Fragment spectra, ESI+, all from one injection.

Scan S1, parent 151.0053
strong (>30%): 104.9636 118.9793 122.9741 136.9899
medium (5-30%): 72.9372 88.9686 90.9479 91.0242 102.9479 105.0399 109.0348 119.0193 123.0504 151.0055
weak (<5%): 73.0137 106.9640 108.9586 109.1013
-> Likely iron adduct ion: FeC3H11O3+. tR 1151 s.

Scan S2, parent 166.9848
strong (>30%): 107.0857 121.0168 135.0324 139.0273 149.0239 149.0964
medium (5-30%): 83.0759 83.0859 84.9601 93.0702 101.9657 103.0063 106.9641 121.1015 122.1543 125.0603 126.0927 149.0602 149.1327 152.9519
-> Likely inorganic or metal-containing ion. This scan alone may not settle the call. tR 1150 s.

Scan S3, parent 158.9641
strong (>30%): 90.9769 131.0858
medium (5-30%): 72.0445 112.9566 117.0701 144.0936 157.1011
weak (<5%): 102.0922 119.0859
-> Likely inorganic or metal-containing ion. tR 1157 s.

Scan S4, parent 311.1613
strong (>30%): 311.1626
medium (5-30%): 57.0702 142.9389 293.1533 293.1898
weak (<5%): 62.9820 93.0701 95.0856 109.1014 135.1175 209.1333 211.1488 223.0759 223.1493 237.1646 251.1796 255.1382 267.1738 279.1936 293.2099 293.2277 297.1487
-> Ion formula probably C18H24NaO3+. This ion alone may not settle the call. tR 1140 s.

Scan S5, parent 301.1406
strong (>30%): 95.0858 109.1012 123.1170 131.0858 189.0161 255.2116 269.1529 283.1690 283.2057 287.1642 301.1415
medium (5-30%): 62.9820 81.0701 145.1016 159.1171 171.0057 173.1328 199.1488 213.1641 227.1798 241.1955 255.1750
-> Ion formula probably C16H22NaO4+. This scan alone may not settle the call. tR 1142 s.

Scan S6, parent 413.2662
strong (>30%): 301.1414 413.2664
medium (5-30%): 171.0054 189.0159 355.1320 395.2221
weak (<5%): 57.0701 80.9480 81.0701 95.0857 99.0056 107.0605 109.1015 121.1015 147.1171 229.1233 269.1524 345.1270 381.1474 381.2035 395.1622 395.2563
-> [M+Na]+ of C24H38O4; a weak lead is Diisooctyl phthalate, CC(C)CCCCCOC(=O)c1ccccc1C(=O)OCCCCCC(C)C or something close to it. Likely class: Benzene and substituted derivatives. tR 1140 s.
Candidates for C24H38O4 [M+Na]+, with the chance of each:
  Diisooctyl phthalate, CC(C)CCCCCOC(=O)c1ccccc1C(=O)OCCCCCC(C)C: 0.26
  Dioctyl Phthalate, CCCCCCCCOC(=O)c1ccccc1C(=O)OCCCCCCCC: 0.18
  CCCCCCC(C)OC(=O)c1ccccc1C(=O)OC(C)CCCCCC: 0.07
  something else: 0.49

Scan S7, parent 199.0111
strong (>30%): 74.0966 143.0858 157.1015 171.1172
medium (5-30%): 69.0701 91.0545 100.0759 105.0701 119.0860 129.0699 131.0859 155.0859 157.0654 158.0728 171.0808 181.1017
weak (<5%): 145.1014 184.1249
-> Likely nickel adduct ion: NiC4H13O5+. This scan alone may not settle the call. tR 1147 s.

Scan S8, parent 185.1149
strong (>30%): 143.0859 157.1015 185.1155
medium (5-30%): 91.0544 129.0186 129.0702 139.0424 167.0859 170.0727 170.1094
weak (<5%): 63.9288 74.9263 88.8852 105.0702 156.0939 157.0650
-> Unassigned. tR 1156 s.

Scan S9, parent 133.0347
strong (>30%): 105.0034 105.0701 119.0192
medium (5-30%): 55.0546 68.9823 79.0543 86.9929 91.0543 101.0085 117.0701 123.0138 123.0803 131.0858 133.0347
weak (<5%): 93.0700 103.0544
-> Likely magnesium adduct ion: MgC3H9O4+. tR 1141 s.

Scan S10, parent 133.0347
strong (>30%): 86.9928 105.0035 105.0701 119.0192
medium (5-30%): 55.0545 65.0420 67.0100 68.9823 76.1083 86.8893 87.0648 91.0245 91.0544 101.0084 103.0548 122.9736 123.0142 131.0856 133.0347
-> Likely magnesium adduct ion: MgC3H9O4+. tR 1152 s.

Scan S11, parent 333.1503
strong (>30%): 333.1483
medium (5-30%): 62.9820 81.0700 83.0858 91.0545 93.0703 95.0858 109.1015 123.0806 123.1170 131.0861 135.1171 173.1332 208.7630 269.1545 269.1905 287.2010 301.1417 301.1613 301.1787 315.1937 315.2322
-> Small ions: 135.1171 C10H15+, 131.0861 C10H11+, 123.1170 C9H15+, 109.1015 C8H13+, 95.0858 C7H11+, 91.0545 C7H7+, 83.0858 C6H11+, 81.0700 C6H9+. Commonly read as 91.0545 (benzyl or tropylium), though other structures fit. tR 1151 s.

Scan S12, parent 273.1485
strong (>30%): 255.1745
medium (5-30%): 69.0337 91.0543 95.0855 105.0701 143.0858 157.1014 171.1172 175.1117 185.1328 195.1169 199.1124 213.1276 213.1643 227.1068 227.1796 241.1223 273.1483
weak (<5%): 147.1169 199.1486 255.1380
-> Precursor loses CH4O to 241.1223, C2H4O2 to 213.1276. Ion formula probably C17H21O3+. tR 1142 s.

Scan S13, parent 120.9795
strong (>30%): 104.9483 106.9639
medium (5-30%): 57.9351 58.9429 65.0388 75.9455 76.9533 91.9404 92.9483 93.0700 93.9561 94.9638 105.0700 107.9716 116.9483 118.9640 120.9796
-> Likely inorganic or metal-containing ion. tR 1157 s.

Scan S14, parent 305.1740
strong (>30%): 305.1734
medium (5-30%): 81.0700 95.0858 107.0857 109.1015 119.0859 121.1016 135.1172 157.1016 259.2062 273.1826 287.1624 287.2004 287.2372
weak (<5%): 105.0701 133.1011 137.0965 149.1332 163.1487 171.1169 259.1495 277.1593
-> Ion formula probably C18H25O4+. This scan alone may not settle the call. tR 1150 s.

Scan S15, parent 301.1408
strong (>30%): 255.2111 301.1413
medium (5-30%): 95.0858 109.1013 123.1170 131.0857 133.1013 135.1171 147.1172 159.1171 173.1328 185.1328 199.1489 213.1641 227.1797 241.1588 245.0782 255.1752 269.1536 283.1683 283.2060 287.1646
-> Precursor loses C4H8 to 245.0782. Ion C16H22NaO4+, likely [M+Na]+ of C16H22O4; structure open. tR 1153 s.
Candidates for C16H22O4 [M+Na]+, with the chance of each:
  Dibutyl phthalate, CCCCOC(=O)c1ccccc1C(=O)OCCCC: 0.08
  Dibutyl terephthalate, CCCCOC(=O)c1ccc(C(=O)OCCCC)cc1: 0.07
  Diisobutyl phthalate, CC(C)COC(=O)c1ccccc1C(=O)OCC(C)C: 0.03
  something else: 0.82

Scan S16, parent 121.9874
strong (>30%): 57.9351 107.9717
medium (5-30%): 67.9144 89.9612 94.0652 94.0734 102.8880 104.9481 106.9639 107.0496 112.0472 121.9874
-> Likely inorganic or metal-containing ion. tR 1157 s.

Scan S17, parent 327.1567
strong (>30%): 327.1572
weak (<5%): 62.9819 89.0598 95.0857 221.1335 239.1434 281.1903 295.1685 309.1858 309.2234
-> Ion C18H24NaO4+, likely [M+Na]+ of C18H24O4; structure open. tR 1153 s.

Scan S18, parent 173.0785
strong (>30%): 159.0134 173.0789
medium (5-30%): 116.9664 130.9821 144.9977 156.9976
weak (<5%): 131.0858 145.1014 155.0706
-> Ion formula probably C6H14NaO4+. This ion alone may not settle the call. tR 1149 s.

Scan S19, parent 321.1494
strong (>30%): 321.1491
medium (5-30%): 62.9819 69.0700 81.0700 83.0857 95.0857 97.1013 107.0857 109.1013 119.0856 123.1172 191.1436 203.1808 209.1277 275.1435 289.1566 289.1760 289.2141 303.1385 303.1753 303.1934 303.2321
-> Precursor loses H2O to 303.1385, CH2O2 to 275.1435. Ion formula probably C21H21O3+. This scan alone may not settle the call. tR 1149 s.

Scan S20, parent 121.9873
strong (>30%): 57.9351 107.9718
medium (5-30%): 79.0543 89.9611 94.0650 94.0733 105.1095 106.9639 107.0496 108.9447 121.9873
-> Likely inorganic or metal-containing ion. This scan alone may not settle the call. tR 1146 s.

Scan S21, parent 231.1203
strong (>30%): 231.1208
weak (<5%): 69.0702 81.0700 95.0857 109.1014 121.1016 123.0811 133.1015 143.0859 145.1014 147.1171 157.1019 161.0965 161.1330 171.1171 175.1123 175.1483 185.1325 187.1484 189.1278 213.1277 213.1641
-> Small ions: 171.1171 C13H15+, 157.1019 C12H13+, 147.1171 C11H15+, 145.1014 C11H13+, 143.0859 C11H11+, 133.1015 C10H13+, 121.1016 C9H13+, 95.0857 C7H11+. tR 1154 s.

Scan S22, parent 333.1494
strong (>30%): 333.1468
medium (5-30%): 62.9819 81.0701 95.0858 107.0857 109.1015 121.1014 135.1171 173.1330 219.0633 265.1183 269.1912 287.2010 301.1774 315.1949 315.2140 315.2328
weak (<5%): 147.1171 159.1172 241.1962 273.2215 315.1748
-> Small ions: 159.1172 C12H15+, 147.1171 C11H15+, 135.1171 C10H15+, 121.1014 C9H13+, 109.1015 C8H13+, 107.0857 C8H11+, 95.0858 C7H11+, 81.0701 C6H9+. tR 1139 s.

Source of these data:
Instrument: Q Exactive HF
Run details: material: river surface water; extract: solid-phase extraction (HLB disk), acetonitrile/water 10:90; method: LC-HRMS Q Exactive HF, positive mode; setting: river, Luxembourg monitoring
Data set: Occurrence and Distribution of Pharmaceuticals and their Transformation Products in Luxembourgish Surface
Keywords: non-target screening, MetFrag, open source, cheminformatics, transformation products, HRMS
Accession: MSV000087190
